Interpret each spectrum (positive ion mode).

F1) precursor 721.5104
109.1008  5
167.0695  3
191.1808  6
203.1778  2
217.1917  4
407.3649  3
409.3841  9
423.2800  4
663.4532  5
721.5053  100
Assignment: Fragments with one fitting formula: 109.1008 C8H13+. Retention 19.3 min.

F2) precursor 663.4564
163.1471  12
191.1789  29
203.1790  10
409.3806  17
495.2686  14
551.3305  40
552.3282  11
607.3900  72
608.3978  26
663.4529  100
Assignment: [M+H]+ of C42H63O4P; best candidate, uncertain: Tris(2,4-di-tert-butylphenyl)phosphate, CC(C)(C)c1ccc(OP(=O)(Oc2ccc(C(C)(C)C)cc2C(C)(C)C)Oc2ccc(C(C)(C)C)cc2C(C)(C)C)c(C(C)(C)C)c1. Confidence 0.52. Retention 19.3 min.
Chance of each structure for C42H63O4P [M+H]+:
Tris(2,4-di-tert-butylphenyl)phosphate, CC(C)(C)c1ccc(OP(=O)(Oc2ccc(C(C)(C)C)cc2C(C)(C)C)Oc2ccc(C(C)(C)C)cc2C(C)(C)C)c(C(C)(C)C)c1, p=0.52
tris(2,5-ditert-butylphenyl) phosphate, CC(C)(C)c1ccc(C(C)(C)C)c(OP(=O)(Oc2cc(C(C)(C)C)ccc2C(C)(C)C)Oc2cc(C(C)(C)C)ccc2C(C)(C)C)c1, p=0.07
tris(2,6-ditert-butylphenyl) phosphate, CC(C)(C)c1cccc(C(C)(C)C)c1OP(=O)(Oc1c(C(C)(C)C)cccc1C(C)(C)C)Oc1c(C(C)(C)C)cccc1C(C)(C)C, p=0.03
tris(3,5-ditert-butylphenyl) phosphate, CC(C)(C)c1cc(OP(=O)(Oc2cc(C(C)(C)C)cc(C(C)(C)C)c2)Oc2cc(C(C)(C)C)cc(C(C)(C)C)c2)cc(C(C)(C)C)c1, p=0.03
not listed, p=0.35
Fragment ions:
163.1471 C12H19+
191.1789 C14H23+
203.1790 C15H23+
409.3806 C30H49+
551.3305 C34H48O4P+
607.3900 C38H56O4P+ (loss of C4H8)
608.3978 C38H57O4P+•
663.4529 C42H64O4P+ (precursor)

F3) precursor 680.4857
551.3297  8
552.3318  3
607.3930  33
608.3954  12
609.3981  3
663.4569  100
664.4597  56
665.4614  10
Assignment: Ion formula probably C42H67NO4P+. This ion alone may not settle the call. Confidence 0.53. Retention 19.3 min.
Fragment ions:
551.3297 C34H48O4P+
607.3930 C38H56O4P+ (loss of C4H11N)
664.4597 C42H65O4P+•

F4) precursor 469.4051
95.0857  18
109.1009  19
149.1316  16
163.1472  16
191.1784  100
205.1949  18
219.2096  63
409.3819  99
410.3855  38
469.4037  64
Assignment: C32H53O2+; most likely C32H52O2 as [M+H]+. No structure assigned. Class: Prenol lipids. Confidence 0.74. Retention 19.3 min.
Chance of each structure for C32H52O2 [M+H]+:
beta-amyrin acetate, CC(=O)OC1CCC2(C)C(CCC3(C)C2CC=C2C4CC(C)(C)CCC4(C)CCC23C)C1(C)C, p=0.07
CC(=O)OC1CCC2(C)C(CCC3(C)C2CC=C2C4C(C)C(C)CCC4(C)CCC23C)C1(C)C, p=0.07
not listed, p=0.86
Fragment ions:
95.0857 C7H11+
109.1009 C8H13+
163.1472 C12H19+
191.1784 C14H23+
205.1949 C15H25+
219.2096 C16H27+
409.3819 C30H49+ (loss of C2H4O2)
469.4037 C32H53O2+ (precursor)

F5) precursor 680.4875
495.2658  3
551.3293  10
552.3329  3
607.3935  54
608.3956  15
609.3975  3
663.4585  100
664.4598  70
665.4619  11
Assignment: Ion formula probably C42H67NO4P+. Confidence 0.67. Retention 19.3 min.
Fragment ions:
551.3293 C34H48O4P+
607.3935 C38H56O4P+ (loss of C4H11N)
664.4598 C42H65O4P+•

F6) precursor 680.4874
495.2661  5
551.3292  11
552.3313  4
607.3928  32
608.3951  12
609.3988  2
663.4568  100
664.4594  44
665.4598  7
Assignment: Ion formula probably C42H67NO4P+. Retention 19.4 min.

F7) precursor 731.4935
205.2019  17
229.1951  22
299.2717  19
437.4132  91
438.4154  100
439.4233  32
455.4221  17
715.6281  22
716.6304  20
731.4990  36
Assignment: No annotation. Retention 19.4 min.

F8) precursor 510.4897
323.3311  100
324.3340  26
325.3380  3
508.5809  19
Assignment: Ion formula probably C32H64NO3+. Confidence 0.53. Retention 19.4 min.
Fragment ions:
323.3311 C22H43O+

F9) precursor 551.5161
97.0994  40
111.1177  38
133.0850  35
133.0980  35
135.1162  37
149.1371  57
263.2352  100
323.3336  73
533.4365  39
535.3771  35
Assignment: Fragments with one fitting formula: 135.1162 C10H15+, 111.1177 C8H15+. Retention 19.4 min.

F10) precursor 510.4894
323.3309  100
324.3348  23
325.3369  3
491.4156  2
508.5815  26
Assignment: Ion formula probably C32H64NO3+. Confidence 0.53. Retention 19.4 min.
Fragment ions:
323.3309 C22H43O+

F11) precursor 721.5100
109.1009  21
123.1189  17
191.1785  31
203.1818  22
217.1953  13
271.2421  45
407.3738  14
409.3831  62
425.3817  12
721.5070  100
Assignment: Fragments with one fitting formula: 109.1009 C8H13+. Retention 19.5 min.

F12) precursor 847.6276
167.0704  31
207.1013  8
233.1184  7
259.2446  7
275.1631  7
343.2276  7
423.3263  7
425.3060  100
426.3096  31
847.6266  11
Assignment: Unassigned. Retention 19.5 min.

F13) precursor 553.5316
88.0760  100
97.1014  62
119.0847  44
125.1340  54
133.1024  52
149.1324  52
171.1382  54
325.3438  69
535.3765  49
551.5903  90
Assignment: The ion is C34H69N2O3+. This ion alone may not settle the call. Retention 19.5 min.

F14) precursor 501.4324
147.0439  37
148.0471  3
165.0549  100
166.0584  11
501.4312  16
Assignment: [M+H]+ of C33H56O3; probably tetracosyl 3-(4-hydroxyphenyl)prop-2-enoate, CCCCCCCCCCCCCCCCCCCCCCCCOC(=O)C=Cc1ccc(O)cc1 or a near isomer. Class: Cinnamic acids and derivatives. Confidence 0.71. Retention 19.6 min.
Chance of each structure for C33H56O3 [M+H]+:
tetracosyl 3-(4-hydroxyphenyl)prop-2-enoate, CCCCCCCCCCCCCCCCCCCCCCCCOC(=O)C=Cc1ccc(O)cc1, p=0.71
not listed, p=0.29
Fragment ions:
147.0439 C9H7O2+
165.0549 C9H9O3+
501.4312 C33H57O3+ (precursor)

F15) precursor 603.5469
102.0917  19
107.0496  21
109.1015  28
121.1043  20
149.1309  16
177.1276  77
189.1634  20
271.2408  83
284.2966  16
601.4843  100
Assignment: Fragments with one fitting formula: 109.1015 C8H13+, 107.0496 C7H7O+, 102.0917 C5H12NO+. Retention 19.6 min.

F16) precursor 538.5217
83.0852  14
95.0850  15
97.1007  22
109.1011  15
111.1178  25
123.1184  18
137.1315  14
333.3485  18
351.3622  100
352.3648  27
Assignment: Ion formula probably C34H68NO3+. Confidence 0.79. Retention 19.6 min.
Fragment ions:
83.0852 C6H11+
95.0850 C7H11+
97.1007 C7H13+
109.1011 C8H13+
137.1315 C10H17+
333.3485 C24H45+
351.3622 C24H47O+

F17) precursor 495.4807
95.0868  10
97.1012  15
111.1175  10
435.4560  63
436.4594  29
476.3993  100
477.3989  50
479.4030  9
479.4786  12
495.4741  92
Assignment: Mass differences fit C2H4O2 to 435.4560. Fragments with one fitting formula: 111.1175 C8H15+, 97.1012 C7H13+. Retention 19.6 min.

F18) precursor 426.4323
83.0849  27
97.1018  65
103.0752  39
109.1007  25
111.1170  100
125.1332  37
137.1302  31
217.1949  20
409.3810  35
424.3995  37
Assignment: Tentative formulas, best first: C27H56NO2+ (52% of fragment height). If right, neutral C27H55NO2, [M+H]+. Under C27H56NO2+: peaks explained: 217.1949 C16H25+, 125.1332 C9H17+, 111.1170 C8H15+, 109.1007 C8H13+, 103.0752 C5H11O2+, 97.1018 C7H13+, 83.0849 C6H11+. Retention 19.7 min.

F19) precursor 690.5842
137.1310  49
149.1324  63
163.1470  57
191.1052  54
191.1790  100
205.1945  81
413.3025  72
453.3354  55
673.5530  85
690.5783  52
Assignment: C46H76NO3+; most likely C46H72O3 as [M+NH4]+. No structure assigned. Class: Prenol lipids. Confidence 0.80. Retention 19.7 min.
Chance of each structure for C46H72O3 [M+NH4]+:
CCCCCC=CCC=CCCCCCCCC(=O)Oc1cc2c(c(C)c1C)OC(C)(CCC=C(C)CCC=C(C)CCC=C(C)C)CC2 (in silico), p=0.11
CCCCCC=CCC=CCCCCCCCC(=O)Oc1cc(C)c2c(c1C)CCC(C)(CCC=C(C)CCC=C(C)CCC=C(C)C)O2 (in silico), p=0.04
not listed, p=0.85
Fragment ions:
137.1310 C10H17+
163.1470 C12H19+
191.1052 C12H15O2+
191.1790 C14H23+
205.1945 C15H25+
413.3025 C27H41O3+
453.3354 C30H45O3+
673.5530 C46H73O3+ (loss of NH3)
690.5783 C46H76NO3+ (precursor)

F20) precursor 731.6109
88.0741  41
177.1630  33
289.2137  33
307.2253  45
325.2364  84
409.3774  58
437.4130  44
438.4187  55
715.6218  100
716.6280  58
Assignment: Ion formula probably C48H79N2O3+. This ion alone may not settle the call. Much of the strong signal is not assigned to this ion. Retention 19.8 min.

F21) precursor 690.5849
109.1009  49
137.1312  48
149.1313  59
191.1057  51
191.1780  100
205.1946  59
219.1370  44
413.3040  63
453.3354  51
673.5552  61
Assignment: C46H76NO3+; most likely C46H72O3 as [M+NH4]+. No structure assigned. Class: Prenol lipids. Confidence 0.81. Retention 19.8 min.
Chance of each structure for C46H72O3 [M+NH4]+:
CCCCCC=CCC=CCCCCCCCC(=O)Oc1cc2c(c(C)c1C)OC(C)(CCC=C(C)CCC=C(C)CCC=C(C)C)CC2 (in silico), p=0.11
CCCCCC=CCC=CCCCCCCCC(=O)Oc1cc(C)c2c(c1C)CCC(C)(CCC=C(C)CCC=C(C)CCC=C(C)C)O2 (in silico), p=0.04
not listed, p=0.85
Fragment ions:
109.1009 C8H13+
137.1312 C10H17+
191.1057 C12H15O2+
191.1780 C14H23+
205.1946 C15H25+
219.1370 C14H19O2+
413.3040 C27H41O3+
453.3354 C30H45O3+
673.5552 C46H73O3+ (loss of NH3)

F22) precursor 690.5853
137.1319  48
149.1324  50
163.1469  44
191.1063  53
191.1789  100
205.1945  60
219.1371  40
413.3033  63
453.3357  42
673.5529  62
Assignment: C46H76NO3+; most likely C46H72O3 as [M+NH4]+. No structure assigned. Class: Prenol lipids. Confidence 0.81. Retention 19.8 min.
Chance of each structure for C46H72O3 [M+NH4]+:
CCCCCC=CCC=CCCCCCCCC(=O)Oc1cc2c(c(C)c1C)OC(C)(CCC=C(C)CCC=C(C)CCC=C(C)C)CC2 (in silico), p=0.11
CCCCCC=CCC=CCCCCCCCC(=O)Oc1cc(C)c2c(c1C)CCC(C)(CCC=C(C)CCC=C(C)CCC=C(C)C)O2 (in silico), p=0.04
not listed, p=0.85
Fragment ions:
137.1319 C10H17+
163.1469 C12H19+
191.1063 C12H15O2+
191.1789 C14H23+
205.1945 C15H25+
219.1371 C14H19O2+
413.3033 C27H41O3+
453.3357 C30H45O3+
673.5529 C46H73O3+ (loss of NH3)

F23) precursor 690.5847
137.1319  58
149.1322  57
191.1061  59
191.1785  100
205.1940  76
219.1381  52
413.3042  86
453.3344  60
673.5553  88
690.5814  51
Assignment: C46H76NO3+; most likely C46H72O3 as [M+NH4]+. No structure assigned. Class: Prenol lipids. Confidence 0.81. Retention 19.8 min.
Chance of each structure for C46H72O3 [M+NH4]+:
CCCCCC=CCC=CCCCCCCCC(=O)Oc1cc2c(c(C)c1C)OC(C)(CCC=C(C)CCC=C(C)CCC=C(C)C)CC2 (in silico), p=0.11
CCCCCC=CCC=CCCCCCCCC(=O)Oc1cc(C)c2c(c1C)CCC(C)(CCC=C(C)CCC=C(C)CCC=C(C)C)O2 (in silico), p=0.04
not listed, p=0.85
Fragment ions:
137.1319 C10H17+
191.1061 C12H15O2+
191.1785 C14H23+
205.1940 C15H25+
219.1381 C14H19O2+
413.3042 C27H41O3+
453.3344 C30H45O3+
673.5553 C46H73O3+ (loss of NH3)
690.5814 C46H76NO3+ (precursor)

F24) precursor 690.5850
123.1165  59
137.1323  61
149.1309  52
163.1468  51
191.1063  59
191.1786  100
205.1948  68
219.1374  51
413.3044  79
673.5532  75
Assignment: C46H76NO3+; most likely C46H72O3 as [M+NH4]+. No structure assigned. Class: Prenol lipids. Confidence 0.81. Retention 19.8 min.
Chance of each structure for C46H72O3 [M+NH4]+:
CCCCCC=CCC=CCCCCCCCC(=O)Oc1cc2c(c(C)c1C)OC(C)(CCC=C(C)CCC=C(C)CCC=C(C)C)CC2 (in silico), p=0.11
CCCCCC=CCC=CCCCCCCCC(=O)Oc1cc(C)c2c(c1C)CCC(C)(CCC=C(C)CCC=C(C)CCC=C(C)C)O2 (in silico), p=0.04
not listed, p=0.85
Fragment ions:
123.1165 C9H15+
137.1323 C10H17+
163.1468 C12H19+
191.1063 C12H15O2+
191.1786 C14H23+
205.1948 C15H25+
219.1374 C14H19O2+
413.3044 C27H41O3+
673.5532 C46H73O3+ (loss of NH3)

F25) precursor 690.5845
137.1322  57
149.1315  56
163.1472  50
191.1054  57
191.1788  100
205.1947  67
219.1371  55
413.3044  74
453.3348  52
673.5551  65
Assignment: C46H76NO3+; most likely C46H72O3 as [M+NH4]+. No structure assigned. Class: Prenol lipids. Confidence 0.81. Retention 19.9 min.
Chance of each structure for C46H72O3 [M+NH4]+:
CCCCCC=CCC=CCCCCCCCC(=O)Oc1cc2c(c(C)c1C)OC(C)(CCC=C(C)CCC=C(C)CCC=C(C)C)CC2 (in silico), p=0.11
CCCCCC=CCC=CCCCCCCCC(=O)Oc1cc(C)c2c(c1C)CCC(C)(CCC=C(C)CCC=C(C)CCC=C(C)C)O2 (in silico), p=0.04
not listed, p=0.85
Fragment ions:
137.1322 C10H17+
163.1472 C12H19+
191.1054 C12H15O2+
191.1788 C14H23+
205.1947 C15H25+
219.1371 C14H19O2+
413.3044 C27H41O3+
453.3348 C30H45O3+
673.5551 C46H73O3+ (loss of NH3)

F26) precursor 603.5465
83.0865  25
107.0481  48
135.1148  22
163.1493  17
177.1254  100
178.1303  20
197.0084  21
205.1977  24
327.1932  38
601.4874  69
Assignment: Ion formula probably C38H71N2O3+. This ion alone may not settle the call. Much of the strong signal is not assigned to this ion. Retention 19.9 min.

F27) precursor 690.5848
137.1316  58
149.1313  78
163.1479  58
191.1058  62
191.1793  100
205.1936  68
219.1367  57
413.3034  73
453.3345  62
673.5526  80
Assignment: C46H76NO3+; most likely C46H72O3 as [M+NH4]+. No structure assigned. Class: Prenol lipids. Confidence 0.81. Retention 19.9 min.
Chance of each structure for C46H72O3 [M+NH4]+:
CCCCCC=CCC=CCCCCCCCC(=O)Oc1cc2c(c(C)c1C)OC(C)(CCC=C(C)CCC=C(C)CCC=C(C)C)CC2 (in silico), p=0.11
CCCCCC=CCC=CCCCCCCCC(=O)Oc1cc(C)c2c(c1C)CCC(C)(CCC=C(C)CCC=C(C)CCC=C(C)C)O2 (in silico), p=0.04
not listed, p=0.85
Fragment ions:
137.1316 C10H17+
163.1479 C12H19+
191.1058 C12H15O2+
191.1793 C14H23+
205.1936 C15H25+
219.1367 C14H19O2+
413.3034 C27H41O3+
453.3345 C30H45O3+
673.5526 C46H73O3+ (loss of NH3)

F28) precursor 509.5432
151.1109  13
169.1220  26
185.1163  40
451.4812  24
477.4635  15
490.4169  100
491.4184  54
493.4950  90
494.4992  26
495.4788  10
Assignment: Ion formula probably C33H69N2O+. This ion alone may not settle the call. Retention 19.9 min.

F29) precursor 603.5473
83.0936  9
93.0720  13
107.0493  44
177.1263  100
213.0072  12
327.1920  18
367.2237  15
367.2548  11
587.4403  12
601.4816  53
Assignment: Fragments with one fitting formula: 107.0493 C7H7O+. Retention 19.9 min.

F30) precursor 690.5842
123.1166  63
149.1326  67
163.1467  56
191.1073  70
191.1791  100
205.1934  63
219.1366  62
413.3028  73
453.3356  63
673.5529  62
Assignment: C46H76NO3+; most likely C46H72O3 as [M+NH4]+. No structure assigned. Class: Prenol lipids. Confidence 0.81. Retention 19.9 min.
Chance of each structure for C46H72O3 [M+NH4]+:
CCCCCC=CCC=CCCCCCCCC(=O)Oc1cc2c(c(C)c1C)OC(C)(CCC=C(C)CCC=C(C)CCC=C(C)C)CC2 (in silico), p=0.11
CCCCCC=CCC=CCCCCCCCC(=O)Oc1cc(C)c2c(c1C)CCC(C)(CCC=C(C)CCC=C(C)CCC=C(C)C)O2 (in silico), p=0.04
not listed, p=0.85
Fragment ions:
123.1166 C9H15+
163.1467 C12H19+
191.1073 C12H15O2+
191.1791 C14H23+
205.1934 C15H25+
219.1366 C14H19O2+
413.3028 C27H41O3+
453.3356 C30H45O3+
673.5529 C46H73O3+ (loss of NH3)

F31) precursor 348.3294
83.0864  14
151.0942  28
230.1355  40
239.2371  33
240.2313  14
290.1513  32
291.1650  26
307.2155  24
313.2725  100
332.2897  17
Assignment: Fragments with one fitting formula: 83.0864 C6H11+. Retention 19.9 min.

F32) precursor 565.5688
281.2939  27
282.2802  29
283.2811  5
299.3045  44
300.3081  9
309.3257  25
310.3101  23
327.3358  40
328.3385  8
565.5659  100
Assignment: [M+H]+ of C36H72N2O2; probably N-[2-(hexadecanoylamino)ethyl]octadecanamide, CCCCCCCCCCCCCCCCCC(=O)NCCNC(=O)CCCCCCCCCCCCCCC or a near isomer. Confidence 0.71. Retention 19.9 min.
Chance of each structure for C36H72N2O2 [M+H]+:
N-[2-(hexadecanoylamino)ethyl]octadecanamide, CCCCCCCCCCCCCCCCCC(=O)NCCNC(=O)CCCCCCCCCCCCCCC, p=0.71
not listed, p=0.29
Fragment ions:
281.2939 C18H37N2+
282.2802 C18H36NO+
299.3045 C18H39N2O+
309.3257 C20H41N2+
310.3101 C20H40NO+
327.3358 C20H43N2O+
565.5659 C36H73N2O2+ (precursor)

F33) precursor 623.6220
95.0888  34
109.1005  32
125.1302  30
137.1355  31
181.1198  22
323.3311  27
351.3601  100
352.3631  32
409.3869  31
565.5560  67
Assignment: Fragments with one fitting formula: 109.1005 C8H13+. Retention 19.9 min.

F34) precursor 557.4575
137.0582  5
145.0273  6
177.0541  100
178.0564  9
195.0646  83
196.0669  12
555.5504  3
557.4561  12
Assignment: Ion formula probably C36H61O4+. Class: Cinnamic acids and derivatives. Confidence 0.89. Retention 19.9 min.
Fragment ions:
137.0582 C8H9O2+
145.0273 C9H5O2+
177.0541 C10H9O3+
195.0646 C10H11O4+
557.4561 C36H61O4+ (precursor)

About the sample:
Organism or sample type: Euphorbia hirta
MS platform: Maxis II q-TOF
Preparation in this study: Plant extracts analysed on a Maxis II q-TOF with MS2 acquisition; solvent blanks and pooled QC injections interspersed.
Material: stem
Data set: Various plant parts
Keywords: Euphorbia, LC-MS
